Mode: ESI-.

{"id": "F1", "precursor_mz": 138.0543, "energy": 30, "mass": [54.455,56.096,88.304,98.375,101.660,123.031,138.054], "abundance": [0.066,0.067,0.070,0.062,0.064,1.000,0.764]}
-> Likely formula C7H9NO2 ([M-H]-, ion C7H8NO2-). A better scan would help confirm this. tR 1.5 min.
Annotated peaks: 123.031 C6H5NO2-• | 138.054 precursor
Possible structures for C7H9NO2 [M-H]- (probability): CCC1=C(C)C(=O)NC1=O 0.12 | 3,5-dimethyl-3H-pyridine-2,6-dione, CC1=CC(C)C(=O)NC1=O 0.05 | 3,3-dimethylpyridine-2,6-dione, CC1(C)C=CC(=O)NC1=O 0.03 | 3,3-dimethyl-4-methylidenepyrrolidine-2,5-dione, C=C1C(=O)NC(=O)C1(C)C 0.03 | other 0.77

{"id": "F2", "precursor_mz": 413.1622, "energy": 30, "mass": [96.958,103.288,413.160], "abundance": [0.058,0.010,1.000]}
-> Tentatively dehydroepiandrosterone sulfate, CC12CCC3C(CC=C4CC(OS(=O)(=O)O)CCC43C)C1CCC2=O (C19H28O5S, [M+HCOO]-). Likely class: Steroids and steroid derivatives. Another ion of the same compound would help confirm this. tR 1.5 min.
Annotated peaks: 96.958 HO4S- | 413.160 precursor

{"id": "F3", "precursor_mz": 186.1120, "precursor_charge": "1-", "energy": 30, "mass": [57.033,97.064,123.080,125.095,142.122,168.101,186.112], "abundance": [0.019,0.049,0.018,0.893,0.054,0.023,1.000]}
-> Tentatively 9-amino-9-oxononanoic acid, NC(=O)CCCCCCCC(=O)O (C9H17NO3, [M-H]-). Likely class: Fatty Acyls. tR 1.5 min.
Annotated peaks: 97.064 C6H9O- | 125.095 C8H13O- | 142.122 C8H16NO- | 186.112 precursor
Possible structures for C9H17NO3 [M-H]- (probability): 9-amino-9-oxononanoic acid, NC(=O)CCCCCCCC(=O)O 0.62 | 8-amino-2-methyl-8-oxooctanoic acid, CC(CCCCCC(N)=O)C(=O)O 0.04 | other 0.34

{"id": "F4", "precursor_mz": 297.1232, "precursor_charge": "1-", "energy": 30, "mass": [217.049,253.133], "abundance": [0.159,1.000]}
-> Likely formula C17H18N2O3 ([M-H]-, ion C17H17N2O3-). A better scan would help confirm this. tR 1.5 min.
Annotated peaks: 253.133 C16H17N2O-
Possible structures for C17H18N2O3 [M-H]- (probability): 2-[(3-tert-butyl-4-hydroxyphenyl)diazenyl]benzoic acid, CC(C)(C)c1cc(N=Nc2ccccc2C(=O)O)ccc1O 0.10 | other 0.90

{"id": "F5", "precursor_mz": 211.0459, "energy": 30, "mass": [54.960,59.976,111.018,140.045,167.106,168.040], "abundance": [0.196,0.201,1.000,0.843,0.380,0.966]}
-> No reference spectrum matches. Ranked ion formulas (unconfirmed): C7H7N4O4- 0.83. Top candidate: [M-H]- of C7H8N4O4. Under C7H7N4O4-: fragments: 168.040 C6H6N3O3-, 140.045 C5H6N3O2-, 111.018 C4H3N2O2-. Mass differences fit HNCO to 168.040. tR 1.6 min.

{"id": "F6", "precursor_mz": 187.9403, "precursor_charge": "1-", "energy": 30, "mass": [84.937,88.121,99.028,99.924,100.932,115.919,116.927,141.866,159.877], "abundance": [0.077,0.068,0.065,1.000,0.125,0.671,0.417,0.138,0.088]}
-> Likely inorganic or metal-containing ion. tR 1.6 min.

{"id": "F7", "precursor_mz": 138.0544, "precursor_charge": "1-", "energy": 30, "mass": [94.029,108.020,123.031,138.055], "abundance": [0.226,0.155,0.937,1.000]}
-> Likely formula C7H9NO2 ([M-H]-, ion C7H8NO2-). A better scan would help confirm this. tR 1.6 min.
Annotated peaks: 94.029 C5H4NO- | 108.020 C6H4O2-• | 123.031 C6H5NO2-• | 138.055 precursor
Possible structures for C7H9NO2 [M-H]- (probability): CCC1=C(C)C(=O)NC1=O 0.12 | 3,5-dimethyl-3H-pyridine-2,6-dione, CC1=CC(C)C(=O)NC1=O 0.05 | 3,3-dimethylpyridine-2,6-dione, CC1(C)C=CC(=O)NC1=O 0.03 | 3,3-dimethyl-4-methylidenepyrrolidine-2,5-dione, C=C1C(=O)NC(=O)C1(C)C 0.03 | other 0.77

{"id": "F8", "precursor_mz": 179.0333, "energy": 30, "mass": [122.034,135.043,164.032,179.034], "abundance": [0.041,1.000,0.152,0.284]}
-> Likely formula C9H8O4 ([M-H]-, ion C9H7O4-). The spectrum may be mixed. tR 1.6 min.
Annotated peaks: 135.043 C8H7O2- | 179.034 precursor

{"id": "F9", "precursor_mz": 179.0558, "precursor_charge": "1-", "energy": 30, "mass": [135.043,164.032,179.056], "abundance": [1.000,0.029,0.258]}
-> Likely formula C7H8N4O2 ([M-H]-, ion C7H7N4O2-). A better scan would help confirm this. tR 1.7 min.
Annotated peaks: 135.043 C6H5N3O-• | 179.056 precursor
Possible structures for C7H8N4O2 [M-H]- (probability): Theophylline, Cn1c(=O)c2[nH]cnc2n(C)c1=O 0.19 | 1,9-dimethyl-7H-purine-6,8-dione, Cn1cnc2c([nH]c(=O)n2C)c1=O 0.07 | Paraxanthine, Cn1c(O)nc2ncn(C)c2c1=O 0.05 | 1,7-dimethyl-9H-purine-6,8-dione, Cn1cnc2[nH]c(=O)n(C)c2c1=O 0.03 | other 0.66

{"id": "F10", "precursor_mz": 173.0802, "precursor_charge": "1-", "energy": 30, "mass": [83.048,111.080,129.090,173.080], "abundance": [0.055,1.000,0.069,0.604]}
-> Likely Suberic acid, O=C(O)CCCCCCC(=O)O (C8H14O4, [M-H]-). Likely class: Fatty Acyls. tR 1.7 min.
Annotated peaks: 83.048 C5H7O- | 111.080 C7H11O- | 129.090 C7H13O2- | 173.080 precursor
Possible structures for C8H14O4 [M-H]- (probability): Suberic acid, O=C(O)CCCCCCC(=O)O 0.82 | other 0.18

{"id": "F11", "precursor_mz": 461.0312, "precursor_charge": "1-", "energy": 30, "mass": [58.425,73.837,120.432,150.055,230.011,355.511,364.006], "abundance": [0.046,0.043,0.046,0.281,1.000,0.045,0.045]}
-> Ion formula probably C16H17N2O10S2-. Another ion of the same compound would help confirm this. tR 1.7 min.
Annotated peaks: 150.055 C8H8NO2-

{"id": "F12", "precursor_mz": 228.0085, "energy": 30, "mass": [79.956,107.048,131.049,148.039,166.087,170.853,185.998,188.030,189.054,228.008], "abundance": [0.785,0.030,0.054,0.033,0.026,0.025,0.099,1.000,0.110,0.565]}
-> Likely multiply charged ion. Another ion of the same compound would help confirm this. tR 1.8 min.

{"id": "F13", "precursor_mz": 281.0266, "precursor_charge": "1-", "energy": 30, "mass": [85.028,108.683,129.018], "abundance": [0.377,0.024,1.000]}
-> Ion formula probably C10H10NaO8-. Another ion of the same compound would help confirm this. tR 1.8 min.
Annotated peaks: 85.028 C4H5O2- | 129.018 C5H5O4-

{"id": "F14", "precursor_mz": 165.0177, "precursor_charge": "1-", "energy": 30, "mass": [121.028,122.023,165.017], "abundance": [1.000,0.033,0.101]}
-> Likely formula C8H6O4 ([M-H]-, ion C8H5O4-). A better scan would help confirm this. tR 1.9 min.
Annotated peaks: 121.028 C7H5O2- | 165.017 precursor
Possible structures for C8H6O4 [M-H]- (probability): Piperonylic Acid, O=C(O)c1ccc2c(c1)OCO2 0.13 | Terephthalic acid, O=C(O)c1ccc(C(=O)O)cc1 0.07 | other 0.80

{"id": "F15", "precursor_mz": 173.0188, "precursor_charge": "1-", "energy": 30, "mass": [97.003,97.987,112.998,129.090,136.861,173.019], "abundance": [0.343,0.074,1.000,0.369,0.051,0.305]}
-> Ion formula probably C5H5N2O5-. tR 1.9 min.
Annotated peaks: 97.003 C3HN2O2- | 97.987 C3NO3- | 112.998 C3HN2O3- | 173.019 precursor

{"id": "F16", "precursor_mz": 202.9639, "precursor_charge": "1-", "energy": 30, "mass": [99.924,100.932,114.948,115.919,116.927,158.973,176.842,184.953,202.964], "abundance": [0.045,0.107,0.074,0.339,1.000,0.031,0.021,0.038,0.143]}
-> Likely inorganic or metal-containing ion. tR 1.9 min.

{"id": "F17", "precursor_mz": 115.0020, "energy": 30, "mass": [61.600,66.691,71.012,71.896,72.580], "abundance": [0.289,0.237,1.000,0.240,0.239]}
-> The ion is C4H3O4-. Much of the strong signal is not assigned to this ion. tR 1.9 min.

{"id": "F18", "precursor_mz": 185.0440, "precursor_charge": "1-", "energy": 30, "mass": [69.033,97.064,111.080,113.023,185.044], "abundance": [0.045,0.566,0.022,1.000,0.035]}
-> Likely formula C8H10O5 ([M-H]-, ion C8H9O5-). tR 2.0 min.
Annotated peaks: 69.033 C4H5O- | 97.064 C6H9O- | 113.023 C5H5O3- | 185.044 precursor
Possible structures for C8H10O5 [M-H]- (probability): 3-(2,6-dioxooxan-3-yl)propanoic acid, O=C(O)CCC1CCC(=O)OC1=O 0.16 | other 0.84

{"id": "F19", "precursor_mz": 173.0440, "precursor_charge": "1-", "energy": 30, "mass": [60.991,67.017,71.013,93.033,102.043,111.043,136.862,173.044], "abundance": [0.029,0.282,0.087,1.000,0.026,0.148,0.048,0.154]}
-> Tentatively shikimic acid, O=C(O)C1=CC(O)C(O)C(O)C1 (C7H10O5, [M-H]-). tR 2.0 min.
Annotated peaks: 67.017 C4H3O- | 71.013 C3H3O2- | 93.033 C6H5O- | 111.043 C6H7O2- | 173.044 precursor
Possible structures for C7H10O5 [M-H]- (probability): shikimic acid, O=C(O)C1=CC(O)C(O)C(O)C1 0.54 | 4,5,6-trihydroxycyclohex-2-ene-1-carboxylic acid, O=C(O)C1C=CC(O)C(O)C1O 0.08 | other 0.38

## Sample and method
Species: Homo sapiens
MS platform: Thermo Q Exactive Plus Orbitrap
Run details: material: jejunum lumen supernatant; time: time point 16; method: HILIC, negative mode; factor: Time point 16
Data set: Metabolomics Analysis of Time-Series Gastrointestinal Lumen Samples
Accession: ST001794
